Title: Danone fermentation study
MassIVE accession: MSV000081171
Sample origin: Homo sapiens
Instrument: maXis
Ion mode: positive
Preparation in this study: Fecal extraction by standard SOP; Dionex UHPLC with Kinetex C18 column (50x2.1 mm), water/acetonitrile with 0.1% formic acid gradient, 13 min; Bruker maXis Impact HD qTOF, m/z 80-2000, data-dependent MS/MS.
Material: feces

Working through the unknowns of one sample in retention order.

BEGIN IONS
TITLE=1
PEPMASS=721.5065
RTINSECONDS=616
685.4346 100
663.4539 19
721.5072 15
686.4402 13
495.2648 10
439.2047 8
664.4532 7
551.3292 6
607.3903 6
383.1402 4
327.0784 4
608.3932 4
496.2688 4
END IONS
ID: Ion formula probably C44H70N2O4P+. This ion alone may not settle the call. Some main peaks are unassigned, so the spectrum may be mixed.

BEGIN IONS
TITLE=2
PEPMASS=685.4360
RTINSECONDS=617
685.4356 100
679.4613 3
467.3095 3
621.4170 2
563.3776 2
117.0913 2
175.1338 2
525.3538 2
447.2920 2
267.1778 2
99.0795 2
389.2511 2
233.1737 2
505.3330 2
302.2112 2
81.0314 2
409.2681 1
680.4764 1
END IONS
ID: Ion formula probably C42H63NaO4P+. This ion alone may not settle the call.

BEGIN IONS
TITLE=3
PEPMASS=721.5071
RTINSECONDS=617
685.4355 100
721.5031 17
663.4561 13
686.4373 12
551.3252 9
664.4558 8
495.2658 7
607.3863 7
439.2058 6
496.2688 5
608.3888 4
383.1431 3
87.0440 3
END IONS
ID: Ion formula probably C44H70N2O4P+. This ion alone may not settle the call. Some main peaks are unassigned, so the spectrum may be mixed.

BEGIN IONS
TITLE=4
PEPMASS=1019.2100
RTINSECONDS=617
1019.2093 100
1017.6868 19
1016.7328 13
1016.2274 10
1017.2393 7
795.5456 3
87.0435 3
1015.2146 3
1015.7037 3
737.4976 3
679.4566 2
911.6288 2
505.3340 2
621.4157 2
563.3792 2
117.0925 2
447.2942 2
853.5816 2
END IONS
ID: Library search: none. No confident formula. Small ions: 87.0435 C4H7O2+.

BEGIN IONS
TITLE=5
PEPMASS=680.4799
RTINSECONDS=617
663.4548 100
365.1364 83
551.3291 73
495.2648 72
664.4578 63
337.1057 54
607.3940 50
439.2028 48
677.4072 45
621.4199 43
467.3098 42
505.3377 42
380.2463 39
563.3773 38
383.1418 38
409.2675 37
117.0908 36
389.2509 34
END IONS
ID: Ion formula probably C42H67NO4P+. A better scan would help confirm this.

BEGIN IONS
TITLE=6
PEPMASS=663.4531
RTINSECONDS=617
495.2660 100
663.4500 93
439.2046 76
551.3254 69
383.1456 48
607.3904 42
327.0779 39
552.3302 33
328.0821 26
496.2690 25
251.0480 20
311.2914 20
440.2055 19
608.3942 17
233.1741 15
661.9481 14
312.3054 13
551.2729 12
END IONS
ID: [M+H]+ of C42H63O4P, probably Tris(2,4-di-tert-butylphenyl)phosphate, CC(C)(C)c1ccc(OP(=O)(Oc2ccc(C(C)(C)C)cc2C(C)(C)C)Oc2ccc(C(C)(C)C)cc2C(C)(C)C)c(C(C)(C)C)c1.
Peak formulas, by exact mass: m/z 663.4500 C42H64O4P+ precursor; m/z 607.3904 C38H56O4P+ loss of C4H8; m/z 551.3254 C34H48O4P+; m/z 495.2660 C30H40O4P+; m/z 439.2046 C26H32O4P+; m/z 327.0779 C18H16O4P+
Structure candidates for C42H63O4P [M+H]+, most likely first: 0.80 Tris(2,4-di-tert-butylphenyl)phosphate, CC(C)(C)c1ccc(OP(=O)(Oc2ccc(C(C)(C)C)cc2C(C)(C)C)Oc2ccc(C(C)(C)C)cc2C(C)(C)C)c(C(C)(C)C)c1; 0.20 none of these

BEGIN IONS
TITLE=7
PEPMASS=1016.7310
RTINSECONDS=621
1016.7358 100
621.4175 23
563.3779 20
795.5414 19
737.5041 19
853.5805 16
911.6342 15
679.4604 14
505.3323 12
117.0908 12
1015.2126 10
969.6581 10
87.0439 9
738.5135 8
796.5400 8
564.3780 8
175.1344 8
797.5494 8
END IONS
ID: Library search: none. No confident formula. Small ions: 87.0439 C4H7O2+.

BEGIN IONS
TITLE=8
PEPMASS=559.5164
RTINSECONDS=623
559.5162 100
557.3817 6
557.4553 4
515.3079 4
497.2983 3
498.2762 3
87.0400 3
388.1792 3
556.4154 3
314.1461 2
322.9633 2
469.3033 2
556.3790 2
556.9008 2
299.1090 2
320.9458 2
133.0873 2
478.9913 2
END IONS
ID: Ion formula C34H68N2NaO2+; adduct and structure open. This ion alone may not settle the call.

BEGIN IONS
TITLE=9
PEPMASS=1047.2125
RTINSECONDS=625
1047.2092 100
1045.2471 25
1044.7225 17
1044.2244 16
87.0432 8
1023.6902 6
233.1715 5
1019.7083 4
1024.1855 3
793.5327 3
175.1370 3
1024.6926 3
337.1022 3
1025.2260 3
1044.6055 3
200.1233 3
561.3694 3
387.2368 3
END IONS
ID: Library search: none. No confident formula. Small ions: 87.0432 C4H7O2+.

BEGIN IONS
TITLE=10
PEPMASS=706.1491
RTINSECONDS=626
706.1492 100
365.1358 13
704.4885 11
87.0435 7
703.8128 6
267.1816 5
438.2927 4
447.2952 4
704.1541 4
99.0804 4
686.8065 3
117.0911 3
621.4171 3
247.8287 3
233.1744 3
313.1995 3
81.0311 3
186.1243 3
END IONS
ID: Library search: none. No confident formula. Small ions: 117.0911 C6H13O2+, 99.0804 C6H11O+, 87.0435 C4H7O2+.

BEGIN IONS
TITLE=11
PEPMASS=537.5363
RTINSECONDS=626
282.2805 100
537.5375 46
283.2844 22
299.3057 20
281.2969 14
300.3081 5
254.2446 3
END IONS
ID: Ion formula C34H69N2O2+; adduct and structure open. A better scan would help confirm this.

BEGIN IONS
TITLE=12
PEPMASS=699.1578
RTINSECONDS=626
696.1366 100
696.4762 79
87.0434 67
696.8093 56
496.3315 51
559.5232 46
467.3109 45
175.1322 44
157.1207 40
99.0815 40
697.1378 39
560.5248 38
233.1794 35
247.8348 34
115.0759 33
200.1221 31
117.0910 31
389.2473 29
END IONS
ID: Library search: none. No confident formula. Small ions: 117.0910 C6H13O2+, 115.0759 C6H11O2+, 87.0434 C4H7O2+.

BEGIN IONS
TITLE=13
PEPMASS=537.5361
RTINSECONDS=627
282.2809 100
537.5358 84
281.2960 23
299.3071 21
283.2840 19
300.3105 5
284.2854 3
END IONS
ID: Ion formula C34H69N2O2+; adduct and structure open. A better scan would help confirm this.

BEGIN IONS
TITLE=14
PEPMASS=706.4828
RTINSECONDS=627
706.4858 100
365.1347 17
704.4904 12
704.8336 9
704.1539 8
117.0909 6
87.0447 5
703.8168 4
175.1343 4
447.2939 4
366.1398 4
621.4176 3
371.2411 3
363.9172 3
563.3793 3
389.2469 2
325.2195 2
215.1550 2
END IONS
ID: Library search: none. No confident formula. Small ions: 117.0909 C6H13O2+, 87.0447 C4H7O2+.

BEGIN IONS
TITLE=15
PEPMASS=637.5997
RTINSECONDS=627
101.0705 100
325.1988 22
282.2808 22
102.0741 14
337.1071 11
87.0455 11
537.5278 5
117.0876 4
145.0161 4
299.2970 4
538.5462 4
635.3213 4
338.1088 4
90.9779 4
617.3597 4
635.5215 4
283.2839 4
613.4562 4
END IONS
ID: Likely inorganic or metal-containing ion. A better scan would help confirm this.

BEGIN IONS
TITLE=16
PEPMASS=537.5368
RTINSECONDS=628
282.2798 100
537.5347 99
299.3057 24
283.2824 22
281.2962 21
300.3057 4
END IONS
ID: Tentatively N-[2-(hexadecanoylamino)ethyl]hexadecanamide, CCCCCCCCCCCCCCCC(=O)NCCNC(=O)CCCCCCCCCCCCCCC or a related isomer (C34H68N2O2, [M+H]+).
Peak formulas, by exact mass: m/z 537.5347 C34H69N2O2+ precursor; m/z 299.3057 C18H39N2O+; m/z 282.2798 C18H36NO+; m/z 281.2962 C18H37N2+
Structure candidates for C34H68N2O2 [M+H]+, most likely first: 0.68 N-[2-(hexadecanoylamino)ethyl]hexadecanamide, CCCCCCCCCCCCCCCC(=O)NCCNC(=O)CCCCCCCCCCCCCCC; 0.32 none of these

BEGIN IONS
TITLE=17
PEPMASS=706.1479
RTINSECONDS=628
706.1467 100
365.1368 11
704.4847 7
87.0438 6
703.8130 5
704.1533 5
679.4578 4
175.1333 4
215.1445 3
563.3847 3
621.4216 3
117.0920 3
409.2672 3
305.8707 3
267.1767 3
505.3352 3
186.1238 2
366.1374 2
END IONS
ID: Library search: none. No confident formula. Small ions: 87.0438 C4H7O2+.

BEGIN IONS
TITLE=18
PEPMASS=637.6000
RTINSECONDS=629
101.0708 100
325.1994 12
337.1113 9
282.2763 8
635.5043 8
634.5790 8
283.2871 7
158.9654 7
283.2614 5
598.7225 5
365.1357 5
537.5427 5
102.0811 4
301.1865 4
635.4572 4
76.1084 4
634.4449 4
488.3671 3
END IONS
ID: Likely inorganic or metal-containing ion. A better scan would help confirm this.

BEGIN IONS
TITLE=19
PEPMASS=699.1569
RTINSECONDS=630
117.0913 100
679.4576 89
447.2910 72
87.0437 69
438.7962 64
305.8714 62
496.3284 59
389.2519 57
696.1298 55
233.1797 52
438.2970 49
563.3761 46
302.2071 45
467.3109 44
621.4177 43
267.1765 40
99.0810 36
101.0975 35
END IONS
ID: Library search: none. No confident formula. Small ions: 117.0913 C6H13O2+, 99.0810 C6H11O+, 87.0437 C4H7O2+.

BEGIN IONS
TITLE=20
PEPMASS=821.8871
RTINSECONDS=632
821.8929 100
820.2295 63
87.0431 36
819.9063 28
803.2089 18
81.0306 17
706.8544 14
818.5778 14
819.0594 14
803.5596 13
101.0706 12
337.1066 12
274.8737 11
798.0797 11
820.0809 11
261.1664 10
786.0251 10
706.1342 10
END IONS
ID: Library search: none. No confident formula. Small ions: 101.0706 C4H9N2O+, 87.0431 C4H7O2+.

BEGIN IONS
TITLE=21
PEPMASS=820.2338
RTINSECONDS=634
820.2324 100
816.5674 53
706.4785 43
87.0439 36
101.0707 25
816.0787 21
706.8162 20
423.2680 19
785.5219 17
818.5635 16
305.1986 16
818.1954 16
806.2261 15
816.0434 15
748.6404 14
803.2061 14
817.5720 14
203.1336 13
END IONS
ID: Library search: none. No confident formula. Precursor loses NH3 to 803.2061. Small ions: 101.0707 C4H9N2O+, 87.0439 C4H7O2+.

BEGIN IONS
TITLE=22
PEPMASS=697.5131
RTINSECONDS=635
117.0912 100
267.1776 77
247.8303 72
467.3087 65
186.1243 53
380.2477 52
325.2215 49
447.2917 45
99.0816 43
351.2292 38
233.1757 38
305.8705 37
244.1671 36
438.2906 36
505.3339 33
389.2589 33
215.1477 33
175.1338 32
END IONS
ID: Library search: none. No confident formula. Small ions: 117.0912 C6H13O2+.

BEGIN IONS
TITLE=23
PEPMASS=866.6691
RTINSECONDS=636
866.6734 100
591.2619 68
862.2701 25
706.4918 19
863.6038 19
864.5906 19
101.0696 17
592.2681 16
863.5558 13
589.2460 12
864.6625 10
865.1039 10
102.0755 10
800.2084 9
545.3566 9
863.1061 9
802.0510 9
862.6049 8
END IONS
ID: Ion formula probably C48H93NNaO10+. This ion alone may not settle the call. Some main peaks are unassigned, so the spectrum may be mixed.

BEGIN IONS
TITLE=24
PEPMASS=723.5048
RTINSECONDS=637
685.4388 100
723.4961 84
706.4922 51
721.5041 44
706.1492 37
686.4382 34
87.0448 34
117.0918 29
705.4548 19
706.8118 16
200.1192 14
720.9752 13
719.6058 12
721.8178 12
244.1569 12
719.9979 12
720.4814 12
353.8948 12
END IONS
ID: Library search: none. No confident formula. Small ions: 87.0448 C4H7O2+.

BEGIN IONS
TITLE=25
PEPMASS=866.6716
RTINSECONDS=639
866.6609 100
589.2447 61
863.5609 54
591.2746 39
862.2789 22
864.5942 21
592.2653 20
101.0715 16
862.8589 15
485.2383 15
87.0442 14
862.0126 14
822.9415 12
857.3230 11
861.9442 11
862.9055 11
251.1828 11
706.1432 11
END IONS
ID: Ion formula probably C48H93NNaO10+. This ion alone may not settle the call. Some main peaks are unassigned, so the spectrum may be mixed.
